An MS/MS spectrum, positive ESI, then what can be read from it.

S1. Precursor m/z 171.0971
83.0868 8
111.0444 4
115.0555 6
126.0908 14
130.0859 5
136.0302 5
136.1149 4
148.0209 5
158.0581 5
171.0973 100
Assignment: No formula scored well. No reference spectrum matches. tR 132 s.

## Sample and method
Sample origin: Homo sapiens
Acquired on: maXis impact HD
Extract: 90% ethanol-water
Method: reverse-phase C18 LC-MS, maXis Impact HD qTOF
Material: stool (fecal swab)
Data set: American Gut Phase 1 - Metabolomics
Repository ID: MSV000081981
